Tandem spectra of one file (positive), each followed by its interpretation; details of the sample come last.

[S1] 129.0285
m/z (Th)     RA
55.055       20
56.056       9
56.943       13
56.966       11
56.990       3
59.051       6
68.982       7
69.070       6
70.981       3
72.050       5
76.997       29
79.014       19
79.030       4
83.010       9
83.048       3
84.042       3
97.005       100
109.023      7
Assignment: Unassigned. RT 15.9 min.

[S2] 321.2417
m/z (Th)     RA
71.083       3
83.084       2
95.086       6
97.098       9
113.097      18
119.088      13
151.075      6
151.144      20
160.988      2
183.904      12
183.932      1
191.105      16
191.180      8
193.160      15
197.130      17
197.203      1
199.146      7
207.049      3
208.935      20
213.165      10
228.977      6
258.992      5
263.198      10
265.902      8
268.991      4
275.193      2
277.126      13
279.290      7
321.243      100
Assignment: Ion formula probably C18H34NaO3+. This ion alone may not settle the call. RT 16.2 min.

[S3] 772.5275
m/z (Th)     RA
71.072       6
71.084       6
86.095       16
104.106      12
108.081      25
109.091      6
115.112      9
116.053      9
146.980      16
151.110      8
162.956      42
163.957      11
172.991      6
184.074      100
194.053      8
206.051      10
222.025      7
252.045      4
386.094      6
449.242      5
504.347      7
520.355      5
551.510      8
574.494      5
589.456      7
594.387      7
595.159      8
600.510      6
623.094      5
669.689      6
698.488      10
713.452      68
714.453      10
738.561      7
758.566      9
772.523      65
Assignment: Neutral losses: C3H9N to 713.452. RT 16.8 min.

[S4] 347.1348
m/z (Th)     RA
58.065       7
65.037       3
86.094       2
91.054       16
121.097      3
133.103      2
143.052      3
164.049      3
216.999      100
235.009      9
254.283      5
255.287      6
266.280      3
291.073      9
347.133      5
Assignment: Unknown. RT 15.8 min.

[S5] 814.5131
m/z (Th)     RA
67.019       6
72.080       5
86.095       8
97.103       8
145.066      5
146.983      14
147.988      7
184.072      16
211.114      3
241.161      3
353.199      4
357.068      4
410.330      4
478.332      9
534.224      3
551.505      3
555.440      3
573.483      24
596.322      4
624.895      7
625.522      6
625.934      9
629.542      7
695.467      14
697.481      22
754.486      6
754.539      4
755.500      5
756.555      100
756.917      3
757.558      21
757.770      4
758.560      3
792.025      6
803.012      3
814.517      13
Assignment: Unassigned. RT 15.8 min.

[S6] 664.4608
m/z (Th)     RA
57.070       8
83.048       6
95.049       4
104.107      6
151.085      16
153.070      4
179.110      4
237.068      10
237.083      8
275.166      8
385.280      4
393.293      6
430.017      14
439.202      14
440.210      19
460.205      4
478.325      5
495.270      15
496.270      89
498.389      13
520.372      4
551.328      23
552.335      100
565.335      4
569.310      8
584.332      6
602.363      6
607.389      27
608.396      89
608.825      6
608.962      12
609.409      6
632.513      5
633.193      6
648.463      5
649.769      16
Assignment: Neutral losses: C4H8 to 608.396. RT 15.9 min.

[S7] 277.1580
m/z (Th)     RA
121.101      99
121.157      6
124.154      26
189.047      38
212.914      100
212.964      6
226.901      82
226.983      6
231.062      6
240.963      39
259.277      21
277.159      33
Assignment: Ion formula probably C18H22NaO+. This ion alone may not settle the call. Much of the strong signal is not assigned to this ion. RT 16.6 min.

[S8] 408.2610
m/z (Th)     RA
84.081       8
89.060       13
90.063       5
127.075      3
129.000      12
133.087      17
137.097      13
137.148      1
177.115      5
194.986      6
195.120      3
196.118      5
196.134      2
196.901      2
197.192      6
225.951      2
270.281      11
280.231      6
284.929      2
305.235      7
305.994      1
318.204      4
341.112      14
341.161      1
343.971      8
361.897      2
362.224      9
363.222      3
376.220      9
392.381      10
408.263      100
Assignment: No confident match or formula. RT 16.5 min.

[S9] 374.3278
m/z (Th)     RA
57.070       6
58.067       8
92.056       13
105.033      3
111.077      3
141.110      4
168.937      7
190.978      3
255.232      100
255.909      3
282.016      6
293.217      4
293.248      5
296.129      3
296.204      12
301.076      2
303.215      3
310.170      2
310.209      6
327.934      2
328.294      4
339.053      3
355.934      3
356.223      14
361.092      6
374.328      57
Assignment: Ion formula probably C21H44NO4+. Confidence 0.76. RT 15.3 min.
Peak formulas, by exact mass: 374.328 precursor | 293.248 C19H33O2+ (C2H11NO2 lost) | 255.232 C16H31O2+ (C5H13NO2 lost) | 58.067 C3H8N+ | 57.070 C4H9+

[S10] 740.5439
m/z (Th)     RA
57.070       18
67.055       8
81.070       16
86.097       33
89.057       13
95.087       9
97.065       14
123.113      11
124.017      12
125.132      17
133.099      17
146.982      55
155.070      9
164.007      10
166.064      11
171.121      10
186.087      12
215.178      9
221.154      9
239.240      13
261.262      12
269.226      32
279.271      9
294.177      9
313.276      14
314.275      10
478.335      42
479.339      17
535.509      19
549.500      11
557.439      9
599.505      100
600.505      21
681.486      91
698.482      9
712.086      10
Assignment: Ion formula probably C38H79NO10P+. This ion alone may not settle the call. Confidence 0.71. RT 16.3 min.
Peak formulas, by exact mass: 557.439 C32H61O7+ (C6H18NO3P lost) | 549.500 C32H70O4P+ (C6H9NO6 lost) | 535.509 C35H67O3+ | 313.276 C19H37O3+ | 279.271 C19H35O+ | 269.226 C20H29+ | 221.154 C14H21O2+ | 215.178 C16H23+ | 166.064 C5H13NO3P+ | 155.070 C8H11O3+ | 125.132 C9H17+ | 97.065 C6H9O+ | 81.070 C6H9+ | 67.055 C5H7+ | 57.070 C4H9+

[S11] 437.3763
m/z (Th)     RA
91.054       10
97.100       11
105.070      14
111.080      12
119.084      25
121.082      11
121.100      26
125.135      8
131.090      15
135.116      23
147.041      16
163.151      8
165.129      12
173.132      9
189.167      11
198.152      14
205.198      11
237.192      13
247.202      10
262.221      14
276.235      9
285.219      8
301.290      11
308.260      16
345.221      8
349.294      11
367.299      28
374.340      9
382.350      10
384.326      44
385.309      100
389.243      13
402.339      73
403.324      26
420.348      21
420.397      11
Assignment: Neutral losses: NH3 to 420.348, H2O + NH3 to 402.339. Candidate ion formulas, none certain: C26H49N2O3+ 0.86. If right, neutral C26H48N2O3, [M+H]+. Under C26H49N2O3+: fragments: 420.348 C26H46NO3+, 402.339 C26H44NO2+, 384.326 C26H42NO+, 367.299 C21H39N2O3+, 308.260 C19H34NO2+, 301.290 C22H37+, 285.219 C15H29N2O3+, 276.235 C18H30NO+, 247.202 C12H27N2O3+, 173.132 C13H17+, 165.129 C11H17O+, 135.116 C10H15+, 121.100 C9H13+, 111.080 C7H11O+, 105.070 C8H9+, 91.054 C7H7+. RT 16.7 min.

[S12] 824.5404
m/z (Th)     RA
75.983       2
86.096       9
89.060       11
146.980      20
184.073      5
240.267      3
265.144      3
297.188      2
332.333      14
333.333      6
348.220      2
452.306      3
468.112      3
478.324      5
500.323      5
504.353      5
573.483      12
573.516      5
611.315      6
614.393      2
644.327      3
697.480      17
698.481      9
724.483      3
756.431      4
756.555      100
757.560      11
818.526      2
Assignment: Not annotated. RT 15.4 min.

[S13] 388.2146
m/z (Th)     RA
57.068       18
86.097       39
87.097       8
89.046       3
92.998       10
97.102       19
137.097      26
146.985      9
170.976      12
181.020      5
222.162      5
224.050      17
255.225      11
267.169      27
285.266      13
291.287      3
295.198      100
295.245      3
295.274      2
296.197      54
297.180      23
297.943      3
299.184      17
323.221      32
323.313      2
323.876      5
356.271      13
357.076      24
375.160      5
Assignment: Unknown. RT 15.5 min.

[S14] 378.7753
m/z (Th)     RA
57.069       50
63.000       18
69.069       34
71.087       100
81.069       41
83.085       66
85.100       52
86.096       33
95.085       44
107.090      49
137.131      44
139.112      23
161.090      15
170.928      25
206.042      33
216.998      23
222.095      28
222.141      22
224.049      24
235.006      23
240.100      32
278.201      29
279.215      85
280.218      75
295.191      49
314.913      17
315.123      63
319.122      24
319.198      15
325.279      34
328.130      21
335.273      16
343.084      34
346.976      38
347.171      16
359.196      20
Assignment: Unassigned. RT 15.5 min.

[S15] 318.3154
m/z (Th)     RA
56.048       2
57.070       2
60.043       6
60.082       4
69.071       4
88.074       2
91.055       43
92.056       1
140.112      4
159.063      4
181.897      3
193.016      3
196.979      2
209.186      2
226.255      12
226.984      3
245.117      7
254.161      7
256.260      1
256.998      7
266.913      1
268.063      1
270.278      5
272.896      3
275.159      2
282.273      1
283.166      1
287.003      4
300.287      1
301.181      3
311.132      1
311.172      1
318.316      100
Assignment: Ion formula probably C22H40N+. Confidence 0.66. RT 15.5 min.
Chance of each structure for C22H40N [M]+: Benzalkonium, CCCCCCCCCCCCC[N+](C)(C)Cc1ccccc1 (30%) | none of these (70%)
Peak formulas, by exact mass: 318.316 precursor | 226.255 C15H32N+ (C7H8 lost) | 91.055 C7H7+ | 69.071 C5H9+ | 57.070 C4H9+

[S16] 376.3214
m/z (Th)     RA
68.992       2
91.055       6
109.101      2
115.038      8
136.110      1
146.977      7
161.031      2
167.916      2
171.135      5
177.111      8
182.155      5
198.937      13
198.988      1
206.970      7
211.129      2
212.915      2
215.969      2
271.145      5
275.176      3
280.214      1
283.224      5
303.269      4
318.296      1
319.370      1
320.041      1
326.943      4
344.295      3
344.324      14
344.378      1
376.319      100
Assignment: Neutral losses: CH4O to 344.295. RT 16.1 min.

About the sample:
Sample origin: Mus musculus
Acquired on: 6545 Q-TOF LC/MS
Latitude and longitude as deposited: 40.00 N, 83.02 W
Material: bronchoalveolar lavage fluid
Treatment: ARDS, engineered EVs (IL10)
Health: ARDS
Extract: chloroform-methanol-water (1:3:1)
Dataset: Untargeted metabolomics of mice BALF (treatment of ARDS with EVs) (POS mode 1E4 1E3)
